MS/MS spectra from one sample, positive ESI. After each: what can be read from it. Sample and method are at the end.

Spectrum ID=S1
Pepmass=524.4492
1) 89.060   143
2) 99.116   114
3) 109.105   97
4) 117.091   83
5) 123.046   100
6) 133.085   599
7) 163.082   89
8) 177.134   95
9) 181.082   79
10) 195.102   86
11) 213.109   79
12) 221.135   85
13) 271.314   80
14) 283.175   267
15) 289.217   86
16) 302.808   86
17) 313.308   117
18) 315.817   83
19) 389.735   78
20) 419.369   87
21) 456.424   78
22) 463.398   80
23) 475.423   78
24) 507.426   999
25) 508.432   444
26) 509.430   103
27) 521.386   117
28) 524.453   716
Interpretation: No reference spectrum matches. No formula scored well. Small ions: 89.060 C4H9O2+. RT = 496 s

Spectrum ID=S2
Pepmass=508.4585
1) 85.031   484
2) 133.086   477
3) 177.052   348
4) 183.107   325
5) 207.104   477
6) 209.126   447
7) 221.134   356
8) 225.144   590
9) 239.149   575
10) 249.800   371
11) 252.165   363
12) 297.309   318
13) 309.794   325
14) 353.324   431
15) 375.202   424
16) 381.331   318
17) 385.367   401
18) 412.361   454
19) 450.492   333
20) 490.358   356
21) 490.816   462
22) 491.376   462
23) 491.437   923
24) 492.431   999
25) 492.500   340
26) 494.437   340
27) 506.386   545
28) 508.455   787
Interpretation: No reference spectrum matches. No formula scored well. Small ions: 133.086 C6H13O3+. RT = 535 s

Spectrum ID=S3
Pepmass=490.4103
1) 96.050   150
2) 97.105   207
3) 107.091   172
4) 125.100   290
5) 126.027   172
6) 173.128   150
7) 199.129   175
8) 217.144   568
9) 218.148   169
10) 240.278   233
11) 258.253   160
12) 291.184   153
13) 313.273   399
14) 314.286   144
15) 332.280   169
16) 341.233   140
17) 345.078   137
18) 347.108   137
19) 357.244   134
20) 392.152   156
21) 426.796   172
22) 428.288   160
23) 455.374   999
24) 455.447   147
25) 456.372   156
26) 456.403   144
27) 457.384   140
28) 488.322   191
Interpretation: Tentative composition C27H56NO6+. Some main peaks are unassigned, so the spectrum may be mixed. RT = 489 s

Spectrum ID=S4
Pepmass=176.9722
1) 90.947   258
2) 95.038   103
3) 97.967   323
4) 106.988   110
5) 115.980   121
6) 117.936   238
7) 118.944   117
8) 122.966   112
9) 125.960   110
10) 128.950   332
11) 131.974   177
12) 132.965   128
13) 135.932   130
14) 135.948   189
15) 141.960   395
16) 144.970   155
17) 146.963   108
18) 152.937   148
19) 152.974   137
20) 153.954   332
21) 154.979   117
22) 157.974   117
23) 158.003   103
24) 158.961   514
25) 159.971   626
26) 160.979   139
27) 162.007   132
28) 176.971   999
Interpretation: Likely inorganic or metal-containing ion. RT = 601 s

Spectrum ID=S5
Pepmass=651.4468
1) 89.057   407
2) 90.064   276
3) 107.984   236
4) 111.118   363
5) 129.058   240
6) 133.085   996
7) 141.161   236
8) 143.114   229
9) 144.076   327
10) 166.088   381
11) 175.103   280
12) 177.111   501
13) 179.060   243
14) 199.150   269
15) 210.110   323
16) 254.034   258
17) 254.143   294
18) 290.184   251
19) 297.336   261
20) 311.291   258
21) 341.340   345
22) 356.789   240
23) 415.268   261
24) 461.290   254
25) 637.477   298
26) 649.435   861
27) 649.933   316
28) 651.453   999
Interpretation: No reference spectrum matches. No formula scored well. Small ions: 144.076 C5H10N3O2+, 111.118 C8H15+. RT = 508 s

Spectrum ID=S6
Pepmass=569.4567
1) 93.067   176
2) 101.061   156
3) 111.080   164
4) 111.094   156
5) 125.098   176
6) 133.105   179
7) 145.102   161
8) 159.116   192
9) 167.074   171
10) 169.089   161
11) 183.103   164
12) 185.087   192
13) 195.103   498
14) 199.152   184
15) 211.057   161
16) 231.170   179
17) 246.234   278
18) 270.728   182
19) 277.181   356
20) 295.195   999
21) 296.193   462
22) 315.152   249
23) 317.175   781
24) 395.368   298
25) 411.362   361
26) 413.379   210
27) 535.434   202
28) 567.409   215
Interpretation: Fragments: 411.362 C29H47O+, 317.175 C19H25O4+. Tentative composition C37H61O4+. Some main peaks are unassigned, so the spectrum may be mixed. RT = 543 s

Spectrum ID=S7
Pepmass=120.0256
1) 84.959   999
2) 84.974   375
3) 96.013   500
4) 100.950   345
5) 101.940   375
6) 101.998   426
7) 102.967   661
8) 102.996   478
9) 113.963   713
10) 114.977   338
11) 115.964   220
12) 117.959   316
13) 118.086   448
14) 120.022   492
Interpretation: Likely inorganic or metal-containing ion. RT = 601 s

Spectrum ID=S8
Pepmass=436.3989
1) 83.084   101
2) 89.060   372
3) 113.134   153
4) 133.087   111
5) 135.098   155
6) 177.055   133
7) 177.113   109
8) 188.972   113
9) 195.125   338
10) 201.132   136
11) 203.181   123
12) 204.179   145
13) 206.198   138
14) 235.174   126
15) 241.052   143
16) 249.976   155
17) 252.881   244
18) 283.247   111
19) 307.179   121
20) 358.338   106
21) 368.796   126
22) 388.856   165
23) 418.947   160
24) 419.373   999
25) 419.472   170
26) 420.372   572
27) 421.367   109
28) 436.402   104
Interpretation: Tentative composition C24H54NO5+. This scan alone may not settle the call. RT = 500 s

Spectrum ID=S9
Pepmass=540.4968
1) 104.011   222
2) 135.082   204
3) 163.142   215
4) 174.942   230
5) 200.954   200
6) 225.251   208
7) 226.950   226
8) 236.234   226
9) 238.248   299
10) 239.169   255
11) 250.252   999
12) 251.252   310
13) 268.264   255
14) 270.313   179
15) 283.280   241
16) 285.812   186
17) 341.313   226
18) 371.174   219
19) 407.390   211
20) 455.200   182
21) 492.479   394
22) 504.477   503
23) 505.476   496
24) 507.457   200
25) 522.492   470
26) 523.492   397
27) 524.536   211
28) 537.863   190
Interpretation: Tentative composition C33H66NO4+. This scan alone may not settle the call. Some main peaks are unassigned, so the spectrum may be mixed. RT = 584 s

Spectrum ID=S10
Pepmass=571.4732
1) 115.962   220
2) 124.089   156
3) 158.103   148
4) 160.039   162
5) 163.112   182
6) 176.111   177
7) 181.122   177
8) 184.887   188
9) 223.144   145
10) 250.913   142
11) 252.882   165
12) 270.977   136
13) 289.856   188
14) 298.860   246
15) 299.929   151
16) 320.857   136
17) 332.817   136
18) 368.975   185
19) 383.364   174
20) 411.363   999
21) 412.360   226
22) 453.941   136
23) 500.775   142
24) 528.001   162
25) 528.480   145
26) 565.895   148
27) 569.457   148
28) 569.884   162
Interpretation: Tentative composition C37H63O4+. Some main peaks are unassigned, so the spectrum may be mixed. RT = 592 s

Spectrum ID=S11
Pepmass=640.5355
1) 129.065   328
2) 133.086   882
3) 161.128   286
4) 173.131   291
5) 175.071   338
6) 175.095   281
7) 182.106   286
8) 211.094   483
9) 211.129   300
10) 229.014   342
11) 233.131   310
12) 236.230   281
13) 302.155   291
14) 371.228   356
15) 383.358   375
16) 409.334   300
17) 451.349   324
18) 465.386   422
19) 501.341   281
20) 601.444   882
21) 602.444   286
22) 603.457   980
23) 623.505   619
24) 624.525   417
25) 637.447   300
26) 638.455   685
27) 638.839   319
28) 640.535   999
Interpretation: Tentative composition C34H74NO9+. This scan alone may not settle the call. RT = 532 s

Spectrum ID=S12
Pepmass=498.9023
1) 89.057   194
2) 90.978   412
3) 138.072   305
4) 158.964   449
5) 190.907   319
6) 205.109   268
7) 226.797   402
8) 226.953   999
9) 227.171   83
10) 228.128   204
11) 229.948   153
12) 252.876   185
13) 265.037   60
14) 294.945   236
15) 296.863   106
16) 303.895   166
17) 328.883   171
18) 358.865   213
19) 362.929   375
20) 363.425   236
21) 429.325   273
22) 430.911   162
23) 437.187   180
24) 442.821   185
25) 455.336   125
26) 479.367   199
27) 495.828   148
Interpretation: Likely inorganic or metal-containing ion. RT = 595 s

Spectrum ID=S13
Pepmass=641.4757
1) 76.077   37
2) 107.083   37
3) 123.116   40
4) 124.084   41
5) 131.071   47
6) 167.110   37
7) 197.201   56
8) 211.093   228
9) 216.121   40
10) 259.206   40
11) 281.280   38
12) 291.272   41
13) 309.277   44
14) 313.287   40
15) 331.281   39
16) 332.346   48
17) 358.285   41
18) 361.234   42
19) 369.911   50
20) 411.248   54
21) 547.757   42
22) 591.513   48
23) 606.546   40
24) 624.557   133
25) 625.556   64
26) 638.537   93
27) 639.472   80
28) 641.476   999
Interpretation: Tentative composition C38H66NaO6+. Another ion of the same compound would help confirm this. RT = 554 s

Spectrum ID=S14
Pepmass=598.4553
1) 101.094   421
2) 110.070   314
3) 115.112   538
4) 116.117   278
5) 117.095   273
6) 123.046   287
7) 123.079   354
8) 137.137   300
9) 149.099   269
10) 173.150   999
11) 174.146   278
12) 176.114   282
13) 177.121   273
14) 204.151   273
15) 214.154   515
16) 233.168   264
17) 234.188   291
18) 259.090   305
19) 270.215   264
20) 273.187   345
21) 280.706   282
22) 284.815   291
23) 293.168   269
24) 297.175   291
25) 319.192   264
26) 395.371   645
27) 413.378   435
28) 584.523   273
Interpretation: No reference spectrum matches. No formula scored well. Small ions: 115.112 C7H15O+. RT = 553 s

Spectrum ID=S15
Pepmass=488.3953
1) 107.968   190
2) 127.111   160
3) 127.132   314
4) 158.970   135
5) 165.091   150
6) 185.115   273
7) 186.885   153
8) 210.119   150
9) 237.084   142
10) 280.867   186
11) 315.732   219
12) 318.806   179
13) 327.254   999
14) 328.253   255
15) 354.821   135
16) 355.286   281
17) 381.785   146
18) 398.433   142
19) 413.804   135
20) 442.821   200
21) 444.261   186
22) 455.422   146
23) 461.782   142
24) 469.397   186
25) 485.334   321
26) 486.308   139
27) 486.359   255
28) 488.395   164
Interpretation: Main product ions: 327.254 C19H35O4+, 165.091 C10H13O2+, 127.111 C8H15O+. Tentative composition C27H54NO6+. Some main peaks are unassigned, so the spectrum may be mixed. RT = 556 s

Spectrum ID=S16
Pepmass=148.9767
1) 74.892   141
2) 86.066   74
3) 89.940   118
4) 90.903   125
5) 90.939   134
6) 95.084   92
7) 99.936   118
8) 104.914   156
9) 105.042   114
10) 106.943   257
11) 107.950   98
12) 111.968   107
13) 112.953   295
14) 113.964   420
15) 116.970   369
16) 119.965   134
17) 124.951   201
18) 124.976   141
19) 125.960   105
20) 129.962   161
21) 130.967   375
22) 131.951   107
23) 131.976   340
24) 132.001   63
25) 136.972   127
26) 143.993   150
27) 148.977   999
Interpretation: Likely inorganic or metal-containing ion. RT = 601 s

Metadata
Organism or sample type: Homo sapiens
Mass spectrometer: maXis
Extract: ethanol-water (1:1)
Material: skin swab
Clinical group: healthy
Method: C18 reverse phase, ESI positive, maXis
Dataset: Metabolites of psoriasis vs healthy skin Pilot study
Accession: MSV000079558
